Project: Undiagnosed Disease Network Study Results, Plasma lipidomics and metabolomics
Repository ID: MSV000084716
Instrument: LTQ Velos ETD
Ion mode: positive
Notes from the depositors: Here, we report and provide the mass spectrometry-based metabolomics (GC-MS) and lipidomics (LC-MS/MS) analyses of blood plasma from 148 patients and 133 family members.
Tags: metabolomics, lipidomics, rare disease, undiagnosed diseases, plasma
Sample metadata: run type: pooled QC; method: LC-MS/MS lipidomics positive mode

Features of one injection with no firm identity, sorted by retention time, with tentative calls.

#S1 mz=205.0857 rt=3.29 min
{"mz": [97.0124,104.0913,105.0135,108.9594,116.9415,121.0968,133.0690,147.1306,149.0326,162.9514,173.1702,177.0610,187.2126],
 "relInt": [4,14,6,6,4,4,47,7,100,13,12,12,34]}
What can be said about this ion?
Best ion formula, uncertain: C12H13O3+. A better scan would help confirm this. Much of the strong signal is not assigned to this ion.

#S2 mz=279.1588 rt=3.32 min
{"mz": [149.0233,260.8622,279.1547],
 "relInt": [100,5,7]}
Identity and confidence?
Ion C16H23O4+, likely [M+H]+ of C16H22O4; structure open. Likely class: Benzene and substituted derivatives. Confidence 0.87.
Assigned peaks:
  149.0233 C8H5O3+ (loss of C8H18O)
Candidates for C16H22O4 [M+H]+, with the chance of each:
  Dibutyl phthalate, CCCCOC(=O)c1ccccc1C(=O)OCCCC 30%
  MEHP, CCCCC(CC)COC(=O)c1ccccc1C(=O)O 11%
  Diisobutyl phthalate, CC(C)COC(=O)c1ccccc1C(=O)OCC(C)C 10%
  Octyl hydrogen phthalate, CCCCCCCCOC(=O)c1ccccc1C(=O)O 6%
  none of these 43%

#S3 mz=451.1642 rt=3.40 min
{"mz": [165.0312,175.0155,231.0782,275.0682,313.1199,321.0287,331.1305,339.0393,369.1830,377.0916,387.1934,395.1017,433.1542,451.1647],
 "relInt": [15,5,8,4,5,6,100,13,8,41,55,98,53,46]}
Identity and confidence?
Mass differences fit H2O to 433.1542, C4H8 to 395.1017. Ranked ion formulas (unconfirmed): C19H33O8P2+ (100% of fragment height). Top candidate: [M+H]+ of C19H32O8P2. Under C19H33O8P2+: fragments: 433.1542 C19H31O7P2+, 395.1017 C15H25O8P2+, 377.0916 C15H23O7P2+, 369.1830 C19H30O5P+, 339.0393 C11H17O8P2+, 321.0287 C11H15O7P2+, 313.1199 C15H22O5P+, 231.0782 C10H16O4P+, 175.0155 C6H8O4P+, 165.0312 C5H10O4P+. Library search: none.

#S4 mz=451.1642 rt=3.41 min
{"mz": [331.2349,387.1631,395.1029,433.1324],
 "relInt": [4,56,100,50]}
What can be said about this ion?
Mass differences fit C4H8 to 395.1029. Ranked ion formulas (unconfirmed): C28H23N2O4+ (78% of fragment height). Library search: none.

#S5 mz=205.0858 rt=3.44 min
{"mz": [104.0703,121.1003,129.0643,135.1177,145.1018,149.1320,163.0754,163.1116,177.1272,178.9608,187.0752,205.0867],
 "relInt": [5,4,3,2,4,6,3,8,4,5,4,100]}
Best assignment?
Best ion formula, uncertain: C12H13O3+.

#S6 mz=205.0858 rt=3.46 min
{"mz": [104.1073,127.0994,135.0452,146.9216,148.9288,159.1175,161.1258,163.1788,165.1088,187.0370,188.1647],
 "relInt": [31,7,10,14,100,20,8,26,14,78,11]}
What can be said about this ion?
Best ion formula, uncertain: C12H13O3+. A better scan would help confirm this. Much of the strong signal is not assigned to this ion.

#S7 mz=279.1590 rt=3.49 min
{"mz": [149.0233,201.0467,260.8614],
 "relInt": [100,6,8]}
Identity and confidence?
[M+H]+ of C16H22O4; a weak lead is Dibutyl phthalate, CCCCOC(=O)c1ccccc1C(=O)OCCCC or something close to it. Likely class: Benzene and substituted derivatives. A better scan would help confirm this. Confidence 0.61.
Assigned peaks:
  149.0233 C8H5O3+ (loss of C8H18O)
Candidates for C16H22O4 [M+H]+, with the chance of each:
  Dibutyl phthalate, CCCCOC(=O)c1ccccc1C(=O)OCCCC 43%
  Diisobutyl phthalate, CC(C)COC(=O)c1ccccc1C(=O)OCC(C)C 5%
  Octyl hydrogen phthalate, CCCCCCCCOC(=O)c1ccccc1C(=O)O 5%
  Butyl isobutyl phthalate, CCCCOC(=O)c1ccccc1C(=O)OCC(C)C 3%
  none of these 44%

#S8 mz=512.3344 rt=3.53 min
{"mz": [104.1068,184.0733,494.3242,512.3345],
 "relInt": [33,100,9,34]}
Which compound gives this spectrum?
A weak lead: LPC 16:0;O, C24H50NO8P, [M+H]+. Confidence 0.99.
Assigned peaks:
  512.3345 precursor
  494.3242 C24H49NO7P+ (loss of H2O)
  184.0733 C5H15NO4P+
  104.1068 C5H14NO+

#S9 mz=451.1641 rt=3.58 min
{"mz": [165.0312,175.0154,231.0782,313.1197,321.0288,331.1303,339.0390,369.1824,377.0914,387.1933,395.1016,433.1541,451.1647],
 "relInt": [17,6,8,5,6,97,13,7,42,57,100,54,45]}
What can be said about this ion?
Mass differences fit H2O to 433.1541, C4H8 to 395.1016. Ranked ion formulas (unconfirmed): C19H33O8P2+ (100% of fragment height); C24H29NaO5P+ (100% of fragment height). Top candidate: [M+H]+ of C19H32O8P2. Under C19H33O8P2+: assigned ions: 433.1541 C19H31O7P2+, 395.1016 C15H25O8P2+, 377.0914 C15H23O7P2+, 369.1824 C19H30O5P+, 339.0390 C11H17O8P2+, 321.0288 C11H15O7P2+, 313.1197 C15H22O5P+, 231.0782 C10H16O4P+, 175.0154 C6H8O4P+, 165.0312 C5H10O4P+. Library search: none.

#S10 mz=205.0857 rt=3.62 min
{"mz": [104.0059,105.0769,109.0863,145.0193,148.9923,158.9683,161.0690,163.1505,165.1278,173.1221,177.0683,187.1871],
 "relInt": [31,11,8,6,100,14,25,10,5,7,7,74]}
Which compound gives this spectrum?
Ion formula C12H13O3+; adduct and structure open. A better scan would help confirm this. Much of the strong signal is not assigned to this ion.

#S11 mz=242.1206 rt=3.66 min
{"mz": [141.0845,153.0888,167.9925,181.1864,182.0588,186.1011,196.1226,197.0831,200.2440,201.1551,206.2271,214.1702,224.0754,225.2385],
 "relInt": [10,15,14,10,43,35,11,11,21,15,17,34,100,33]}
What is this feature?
Best ion formula, uncertain: C12H20NO2S+. A better scan would help confirm this. Much of the strong signal is not assigned to this ion.

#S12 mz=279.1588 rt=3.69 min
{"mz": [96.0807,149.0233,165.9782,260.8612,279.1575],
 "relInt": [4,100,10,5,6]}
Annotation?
[M+H]+ of C16H22O4; a weak lead is Dibutyl phthalate, CCCCOC(=O)c1ccccc1C(=O)OCCCC or something close to it. Likely class: Benzene and substituted derivatives. Confidence 0.51.
Assigned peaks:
  279.1575 precursor
  149.0233 C8H5O3+ (loss of C8H18O)
Candidates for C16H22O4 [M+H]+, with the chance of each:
  Dibutyl phthalate, CCCCOC(=O)c1ccccc1C(=O)OCCCC 51%
  Diisobutyl phthalate, CC(C)COC(=O)c1ccccc1C(=O)OCC(C)C 7%
  MEHP, CCCCC(CC)COC(=O)c1ccccc1C(=O)O 5%
  none of these 37%

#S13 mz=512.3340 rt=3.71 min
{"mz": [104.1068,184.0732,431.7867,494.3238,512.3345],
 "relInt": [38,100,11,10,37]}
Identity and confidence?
A weak lead: LPC 16:0;O, C24H50NO8P, [M+H]+. Confidence 0.99.
Assigned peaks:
  512.3345 precursor
  494.3238 C24H49NO7P+ (loss of H2O)
  184.0732 C5H15NO4P+
  104.1068 C5H14NO+

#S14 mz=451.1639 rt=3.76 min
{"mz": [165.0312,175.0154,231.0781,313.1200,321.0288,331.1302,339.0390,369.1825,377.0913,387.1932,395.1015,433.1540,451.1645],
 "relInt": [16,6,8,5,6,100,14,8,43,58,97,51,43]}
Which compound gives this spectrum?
Mass differences fit H2O to 433.1540, C4H8 to 395.1015. Ranked ion formulas (unconfirmed): C19H33O8P2+ (100% of fragment height); C24H29NaO5P+ (100% of fragment height). Top candidate: [M+H]+ of C19H32O8P2. Under C19H33O8P2+: assigned ions: 433.1540 C19H31O7P2+, 395.1015 C15H25O8P2+, 377.0913 C15H23O7P2+, 369.1825 C19H30O5P+, 339.0390 C11H17O8P2+, 321.0288 C11H15O7P2+, 313.1200 C15H22O5P+, 231.0781 C10H16O4P+, 175.0154 C6H8O4P+, 165.0312 C5H10O4P+. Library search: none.

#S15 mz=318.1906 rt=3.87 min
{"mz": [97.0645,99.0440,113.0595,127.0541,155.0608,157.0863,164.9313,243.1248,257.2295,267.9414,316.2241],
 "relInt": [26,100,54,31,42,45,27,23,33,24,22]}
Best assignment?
Best ion formula, uncertain: C15H28NO6+. Confidence 0.71.
Assigned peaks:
  157.0863 C8H13O3+ (loss of C7H15NO3)
  127.0541 C10H7+ (loss of C5H21NO6)
  113.0595 C6H9O2+
  99.0440 C5H7O2+
  97.0645 C6H9O+

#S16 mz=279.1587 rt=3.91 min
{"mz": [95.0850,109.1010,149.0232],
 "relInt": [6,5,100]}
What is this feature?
[M+H]+ of C16H22O4; a weak lead is Dibutyl phthalate, CCCCOC(=O)c1ccccc1C(=O)OCCCC or something close to it. Likely class: Benzene and substituted derivatives. Confidence 0.52.
Assigned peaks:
  149.0232 C8H5O3+ (loss of C8H18O)
  109.1010 C8H13+ (loss of C8H10O4)
  95.0850 C7H11+ (loss of C9H12O4)
Candidates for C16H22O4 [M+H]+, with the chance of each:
  Dibutyl phthalate, CCCCOC(=O)c1ccccc1C(=O)OCCCC 52%
  Diisobutyl phthalate, CC(C)COC(=O)c1ccccc1C(=O)OCC(C)C 7%
  MEHP, CCCCC(CC)COC(=O)c1ccccc1C(=O)O 5%
  none of these 36%

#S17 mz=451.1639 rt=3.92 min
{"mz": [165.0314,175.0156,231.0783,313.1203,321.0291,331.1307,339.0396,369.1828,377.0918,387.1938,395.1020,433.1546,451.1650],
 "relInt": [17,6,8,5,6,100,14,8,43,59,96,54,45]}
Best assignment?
Mass differences fit H2O to 433.1546, C4H8 to 395.1020. Ranked ion formulas (unconfirmed): C19H33O8P2+ (97% of fragment height); C24H29NaO5P+ (99% of fragment height). Top candidate: [M+H]+ of C19H32O8P2. Under C19H33O8P2+: peaks explained: 433.1546 C19H31O7P2+, 395.1020 C15H25O8P2+, 377.0918 C15H23O7P2+, 369.1828 C19H30O5P+, 339.0396 C11H17O8P2+, 321.0291 C11H15O7P2+, 313.1203 C15H22O5P+, 231.0783 C10H16O4P+, 175.0156 C6H8O4P+, 165.0314 C5H10O4P+. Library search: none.

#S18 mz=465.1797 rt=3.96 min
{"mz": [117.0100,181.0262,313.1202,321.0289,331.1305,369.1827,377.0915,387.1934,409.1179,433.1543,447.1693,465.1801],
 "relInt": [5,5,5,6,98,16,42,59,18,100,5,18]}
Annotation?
Mass differences fit CH4O to 433.1543, C4H8 to 409.1179. Ranked ion formulas (unconfirmed): C20H35O8P2+ (100% of fragment height). Top candidate: [M+H]+ of C20H34O8P2. Under C20H35O8P2+: fragment formulas: 447.1693 C20H33O7P2+, 433.1543 C19H31O7P2+, 409.1179 C16H27O8P2+, 377.0915 C15H23O7P2+, 369.1827 C19H30O5P+, 321.0289 C11H15O7P2+, 313.1202 C15H22O5P+, 181.0262 C5H10O5P+. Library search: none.

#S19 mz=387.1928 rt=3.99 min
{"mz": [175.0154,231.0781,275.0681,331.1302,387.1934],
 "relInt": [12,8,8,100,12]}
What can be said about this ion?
Mass differences fit C4H8 to 331.1302. Ranked ion formulas (unconfirmed): C19H32O6P+ (100% of fragment height). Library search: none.

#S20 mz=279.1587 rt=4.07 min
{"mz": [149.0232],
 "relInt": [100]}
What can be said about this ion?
[M+H]+ of C16H22O4; a weak lead is Dibutyl phthalate, CCCCOC(=O)c1ccccc1C(=O)OCCCC or something close to it. Likely class: Benzene and substituted derivatives. Confidence 0.52.
Assigned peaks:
  149.0232 C8H5O3+ (loss of C8H18O)
Candidates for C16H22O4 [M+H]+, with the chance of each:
  Dibutyl phthalate, CCCCOC(=O)c1ccccc1C(=O)OCCCC 52%
  Diisobutyl phthalate, CC(C)COC(=O)c1ccccc1C(=O)OCC(C)C 7%
  MEHP, CCCCC(CC)COC(=O)c1ccccc1C(=O)O 5%
  none of these 36%

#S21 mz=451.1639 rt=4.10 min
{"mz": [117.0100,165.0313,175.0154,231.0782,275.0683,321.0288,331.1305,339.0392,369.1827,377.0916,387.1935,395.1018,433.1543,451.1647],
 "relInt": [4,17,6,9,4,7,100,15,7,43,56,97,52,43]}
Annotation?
Mass differences fit H2O to 433.1543, C4H8 to 395.1018. Ranked ion formulas (unconfirmed): C19H33O8P2+ (99% of fragment height); C24H29NaO5P+ (99% of fragment height). Top candidate: [M+H]+ of C19H32O8P2. Under C19H33O8P2+: peaks explained: 433.1543 C19H31O7P2+, 395.1018 C15H25O8P2+, 377.0916 C15H23O7P2+, 369.1827 C19H30O5P+, 339.0392 C11H17O8P2+, 321.0288 C11H15O7P2+, 231.0782 C10H16O4P+, 175.0154 C6H8O4P+, 165.0313 C5H10O4P+. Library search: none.

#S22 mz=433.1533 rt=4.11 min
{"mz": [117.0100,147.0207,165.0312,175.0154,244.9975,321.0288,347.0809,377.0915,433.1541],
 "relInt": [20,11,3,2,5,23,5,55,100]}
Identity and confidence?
Best ion formula, uncertain: C19H31O7P2+. Confidence 0.54.
Assigned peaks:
  433.1541 precursor
  377.0915 C15H23O7P2+ (loss of C4H8)
  347.0809 C14H21O6P2+ (loss of C5H10O)
  321.0288 C11H15O7P2+ (loss of C8H16)
  244.9975 C5H11O7P2+ (loss of C14H20)
  175.0154 C6H8O4P+
  165.0312 C5H10O4P+
  147.0207 C5H8O3P+
Candidates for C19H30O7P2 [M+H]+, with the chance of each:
  CC(C)(C)c1ccc(OP2(=O)OCC3(COP(=O)(O)C3)CO2)c(C(C)(C)C)c1 (in silico) 16%
  none of these 84%

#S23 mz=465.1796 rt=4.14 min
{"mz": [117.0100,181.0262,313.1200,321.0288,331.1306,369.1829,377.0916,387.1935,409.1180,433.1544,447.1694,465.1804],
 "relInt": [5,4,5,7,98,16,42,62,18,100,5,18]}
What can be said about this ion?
Mass differences fit CH4O to 433.1544, C4H8 to 409.1180. Ranked ion formulas (unconfirmed): C20H35O8P2+ (100% of fragment height). Top candidate: [M+H]+ of C20H34O8P2. Under C20H35O8P2+: peaks explained: 447.1694 C20H33O7P2+, 433.1544 C19H31O7P2+, 409.1180 C16H27O8P2+, 377.0916 C15H23O7P2+, 369.1829 C19H30O5P+, 321.0288 C11H15O7P2+, 313.1200 C15H22O5P+, 181.0262 C5H10O5P+. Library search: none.

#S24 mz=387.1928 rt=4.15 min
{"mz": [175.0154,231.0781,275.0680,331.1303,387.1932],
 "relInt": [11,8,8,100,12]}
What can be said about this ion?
Mass differences fit C4H8 to 331.1303. Ranked ion formulas (unconfirmed): C19H32O6P+ (100% of fragment height). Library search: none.

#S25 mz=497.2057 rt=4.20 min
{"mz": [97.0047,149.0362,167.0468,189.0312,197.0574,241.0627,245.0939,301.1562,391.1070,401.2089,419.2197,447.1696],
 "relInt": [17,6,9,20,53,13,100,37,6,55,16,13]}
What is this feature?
Best ion formula, uncertain: C21H39O9P2+. Confidence 0.51.
Assigned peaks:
  447.1696 C20H33O7P2+ (loss of CH6O2)
  401.2089 C20H34O6P+ (loss of CH5O3P)
  301.1562 C15H26O4P+ (loss of C6H13O5P)
  245.0939 C11H18O4P+
  241.0627 C11H14O4P+
  197.0574 C6H14O5P+
  189.0312 C7H10O4P+
  167.0468 C5H12O4P+
  149.0362 C5H10O3P+
  97.0047 CH6O3P+

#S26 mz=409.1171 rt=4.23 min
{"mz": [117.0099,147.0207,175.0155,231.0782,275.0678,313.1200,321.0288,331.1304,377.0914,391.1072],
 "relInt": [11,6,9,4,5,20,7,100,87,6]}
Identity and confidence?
Likely metal adduct ion. Confidence 0.80.

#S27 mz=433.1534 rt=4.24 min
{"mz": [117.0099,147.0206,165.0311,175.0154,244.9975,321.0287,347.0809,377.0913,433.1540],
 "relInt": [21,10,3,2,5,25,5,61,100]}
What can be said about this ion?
Best ion formula, uncertain: C19H31O7P2+. Confidence 0.54.
Assigned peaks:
  433.1540 precursor
  377.0913 C15H23O7P2+ (loss of C4H8)
  347.0809 C14H21O6P2+ (loss of C5H10O)
  321.0287 C11H15O7P2+ (loss of C8H16)
  244.9975 C5H11O7P2+ (loss of C14H20)
  175.0154 C6H8O4P+
  165.0311 C5H10O4P+
  147.0206 C5H8O3P+
Candidates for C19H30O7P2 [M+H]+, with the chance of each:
  CC(C)(C)c1ccc(OP2(=O)OCC3(COP(=O)(O)C3)CO2)c(C(C)(C)C)c1 (in silico) 16%
  none of these 84%

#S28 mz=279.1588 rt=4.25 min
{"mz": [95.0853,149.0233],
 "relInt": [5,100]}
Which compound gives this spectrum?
[M+H]+ of C16H22O4; a weak lead is Dibutyl phthalate, CCCCOC(=O)c1ccccc1C(=O)OCCCC or something close to it. Likely class: Benzene and substituted derivatives. Confidence 0.52.
Assigned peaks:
  149.0233 C8H5O3+ (loss of C8H18O)
  95.0853 C7H11+ (loss of C9H12O4)
Candidates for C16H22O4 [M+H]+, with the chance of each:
  Dibutyl phthalate, CCCCOC(=O)c1ccccc1C(=O)OCCCC 52%
  Diisobutyl phthalate, CC(C)COC(=O)c1ccccc1C(=O)OCC(C)C 7%
  MEHP, CCCCC(CC)COC(=O)c1ccccc1C(=O)O 5%
  none of these 36%

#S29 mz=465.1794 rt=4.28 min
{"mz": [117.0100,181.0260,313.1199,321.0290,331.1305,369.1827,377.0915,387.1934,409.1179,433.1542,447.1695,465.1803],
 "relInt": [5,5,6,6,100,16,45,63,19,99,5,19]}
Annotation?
Mass differences fit CH4O to 433.1542, C4H8 to 409.1179. Ranked ion formulas (unconfirmed): C20H35O8P2+ (100% of fragment height). Top candidate: [M+H]+ of C20H34O8P2. Under C20H35O8P2+: peaks explained: 447.1695 C20H33O7P2+, 433.1542 C19H31O7P2+, 409.1179 C16H27O8P2+, 377.0915 C15H23O7P2+, 369.1827 C19H30O5P+, 321.0290 C11H15O7P2+, 313.1199 C15H22O5P+, 181.0260 C5H10O5P+. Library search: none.
